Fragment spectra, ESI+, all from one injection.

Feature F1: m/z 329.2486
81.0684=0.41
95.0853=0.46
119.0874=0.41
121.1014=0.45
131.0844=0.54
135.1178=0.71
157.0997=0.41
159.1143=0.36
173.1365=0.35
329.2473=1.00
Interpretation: The ion is C22H33O2+. Retention 16.1 min.

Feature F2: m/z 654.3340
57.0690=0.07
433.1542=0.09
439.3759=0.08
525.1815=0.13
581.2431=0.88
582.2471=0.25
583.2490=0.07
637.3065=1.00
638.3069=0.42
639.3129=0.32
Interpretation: Best ion formula, uncertain: C33H54NO8P2+. This spectrum alone may not be enough to confirm it. Retention 16.1 min.
Peaks: 57.0690: C4H9+; 433.1542: C19H31O7P2+; 439.3759: C27H51O4+; 525.1815: C25H35O8P2+; 581.2431: C29H43O8P2+ (C4H11N lost); 637.3065: C33H51O8P2+ (NH3 lost); 639.3129: C32H51NO8P2+•

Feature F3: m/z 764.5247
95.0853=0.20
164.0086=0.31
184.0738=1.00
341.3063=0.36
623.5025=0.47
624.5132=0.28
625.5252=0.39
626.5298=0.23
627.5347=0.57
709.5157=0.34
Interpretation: Best ion formula, uncertain: C43H75NO8P+. Likely class: Glycerophospholipids. Retention 16.5 min.
Peaks: 95.0853: C7H11+; 184.0738: C5H15NO4P+; 341.3063: C21H41O3+; 623.5025: C41H67O4+; 624.5132: C37H71NO4P+; 627.5347: C41H71O4+; 709.5157: C41H74O7P+ (C2HNO lost)

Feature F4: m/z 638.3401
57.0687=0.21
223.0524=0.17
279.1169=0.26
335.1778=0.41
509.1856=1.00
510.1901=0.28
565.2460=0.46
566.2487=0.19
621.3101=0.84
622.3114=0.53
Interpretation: Best ion formula, uncertain: C33H54NO7P2+. Retention 19.5 min.
Structure candidates for C33H50O7P2 [M+NH4]+, most likely first: 39% CC(C)(C)c1ccc(OP2OCC3(CO2)COP(=O)(Oc2ccc(C(C)(C)C)cc2C(C)(C)C)OC3)c(C(C)(C)C)c1; 61% none of these
Peaks: 223.0524: C11H12O3P+; 279.1169: C22H15+; 509.1856: C25H35O7P2+; 565.2460: C29H43O7P2+ (C4H11N lost); 621.3101: C33H51O7P2+ (NH3 lost)

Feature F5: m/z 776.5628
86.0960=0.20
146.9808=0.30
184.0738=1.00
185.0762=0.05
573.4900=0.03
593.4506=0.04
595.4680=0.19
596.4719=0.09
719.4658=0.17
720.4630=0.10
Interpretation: Best ion formula, uncertain: C45H79NO7P+. Retention 16.4 min.
Peaks: 86.0960: C5H12N+; 184.0738: C5H15NO4P+

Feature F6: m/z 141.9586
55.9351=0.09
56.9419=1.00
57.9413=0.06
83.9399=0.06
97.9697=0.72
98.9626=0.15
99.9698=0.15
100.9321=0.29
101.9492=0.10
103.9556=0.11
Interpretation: Likely inorganic or metal-containing ion. Retention 22.9 min.

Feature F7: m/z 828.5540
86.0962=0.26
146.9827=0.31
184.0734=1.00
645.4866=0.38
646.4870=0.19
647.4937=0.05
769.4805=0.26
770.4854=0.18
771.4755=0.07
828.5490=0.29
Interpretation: Best ion formula, uncertain: C46H80NNaO8P+. Retention 16.4 min.
Peaks: 86.0962: C5H12N+; 146.9827: C2H5NaO4P+; 769.4805: C43H71NaO8P+ (C3H9N lost); 770.4854: C43H72NaO8P+•; 828.5490: C46H80NNaO8P+ (precursor)

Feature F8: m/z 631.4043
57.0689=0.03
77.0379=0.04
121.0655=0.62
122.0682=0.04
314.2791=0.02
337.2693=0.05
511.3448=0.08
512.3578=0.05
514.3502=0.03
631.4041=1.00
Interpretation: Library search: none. No formula scored well. Fragments with one fitting formula: 121.0655 C8H9O+, 77.0379 C6H5+. Retention 18.5 min.

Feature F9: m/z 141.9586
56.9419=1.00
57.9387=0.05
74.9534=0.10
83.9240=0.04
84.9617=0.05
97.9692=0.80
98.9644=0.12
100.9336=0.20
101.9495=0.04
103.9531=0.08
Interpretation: Likely inorganic or metal-containing ion. Retention 23.4 min.

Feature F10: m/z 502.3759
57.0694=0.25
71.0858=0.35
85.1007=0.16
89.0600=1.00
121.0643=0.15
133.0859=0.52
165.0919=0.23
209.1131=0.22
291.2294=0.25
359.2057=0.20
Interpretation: [M+NH4]+ of C27H48O7; a weak lead is CCCCCCCCCc1ccc(OCCOCCOCCOCCOCCOCCO)cc1 or something close to it. Likely class: Phenol ethers. Retention 15.6 min.
Structure candidates for C27H48O7 [M+NH4]+, most likely first: 41% CCCCCCCCCc1ccc(OCCOCCOCCOCCOCCOCCO)cc1; 15% CCCCCCC(C)(C)c1ccc(OCCOCCOCCOCCOCCOCCO)cc1; 5% CCCCCCCCCc1ccccc1OCCOCCOCCOCCOCCOCCO; 39% none of these
Peaks: 57.0694: C4H9+; 71.0858: C5H11+; 85.1007: C6H13+; 121.0643: C8H9O+; 165.0919: C10H13O2+; 359.2057: C18H31O7+

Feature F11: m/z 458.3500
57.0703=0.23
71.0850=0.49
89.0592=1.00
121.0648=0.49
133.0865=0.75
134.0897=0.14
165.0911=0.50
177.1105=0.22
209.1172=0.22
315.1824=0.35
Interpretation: [M+NH4]+ of C25H44O6; a weak lead is CCCCCCCCCc1ccc(OCCOCCOCCOCCOCCO)cc1 or something close to it. Retention 15.6 min.
Structure candidates for C25H44O6 [M+NH4]+, most likely first: 17% CCCCCCCCCc1ccc(OCCOCCOCCOCCOCCO)cc1; 13% CCCCCCC(C)(C)c1ccc(OCCOCCOCCOCCOCCO)cc1; 70% none of these
Peaks: 57.0703: C4H9+; 71.0850: C5H11+; 121.0648: C8H9O+; 165.0911: C10H13O2+; 209.1172: C12H17O3+; 315.1824: C16H27O6+

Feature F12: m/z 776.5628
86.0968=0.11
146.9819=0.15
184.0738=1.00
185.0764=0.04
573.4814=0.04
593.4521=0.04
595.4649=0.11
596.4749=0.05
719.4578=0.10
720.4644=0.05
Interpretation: Best ion formula, uncertain: C45H79NO7P+. Retention 17.9 min.
Peaks: 86.0968: C5H12N+; 184.0738: C5H15NO4P+

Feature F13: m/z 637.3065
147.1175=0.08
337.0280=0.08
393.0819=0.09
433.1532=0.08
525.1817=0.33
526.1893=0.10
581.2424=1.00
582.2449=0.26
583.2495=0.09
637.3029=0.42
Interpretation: Best ion formula, uncertain: C33H51O8P2+. Retention 16.1 min.
Structure candidates for C33H50O8P2 [M+H]+, most likely first: 48% CC(C)(C)c1ccc(OP2(=O)OCC3(CO2)COP(=O)(Oc2ccc(C(C)(C)C)cc2C(C)(C)C)OC3)c(C(C)(C)C)c1; 52% none of these
Peaks: 147.1175: C11H15+; 433.1532: C19H31O7P2+; 525.1817: C25H35O8P2+; 581.2424: C29H43O8P2+ (C4H8 lost); 637.3029: C33H51O8P2+ (precursor)

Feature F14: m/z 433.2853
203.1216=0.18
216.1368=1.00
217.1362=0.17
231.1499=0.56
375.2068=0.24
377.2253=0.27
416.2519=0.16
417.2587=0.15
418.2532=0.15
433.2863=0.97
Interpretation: C28H37N2O2+; most likely C28H36N2O2 as [M+H]+. No structure assigned. This scan alone may not settle the call. Retention 18.0 min.
Structure candidates for C28H36N2O2 [M+H]+, most likely first: 34% CCOc1ccc2c(c1)C(C)=CC(C)(C)N2c1cc(OCC)cc2c1NC(C)(C)C=C2C; 66% none of these
Peaks: 216.1368: C14H18NO+; 231.1499: C14H19N2O+; 375.2068: C24H27N2O2+ (C4H10 lost); 433.2863: C28H37N2O2+ (precursor)

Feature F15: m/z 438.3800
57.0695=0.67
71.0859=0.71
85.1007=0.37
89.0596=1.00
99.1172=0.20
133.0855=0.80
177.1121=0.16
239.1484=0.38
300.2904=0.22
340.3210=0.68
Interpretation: Best ion formula, uncertain: C23H52NO6+. Retention 16.0 min.
Peaks: 57.0695: C4H9+; 71.0859: C5H11+; 85.1007: C6H13+; 99.1172: C7H15+; 239.1484: C10H23O6+; 340.3210: C21H42NO2+ (C2H10O4 lost)

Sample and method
Instrument: 6545 Q-TOF LC/MS
Run type: pooled QC
Dataset: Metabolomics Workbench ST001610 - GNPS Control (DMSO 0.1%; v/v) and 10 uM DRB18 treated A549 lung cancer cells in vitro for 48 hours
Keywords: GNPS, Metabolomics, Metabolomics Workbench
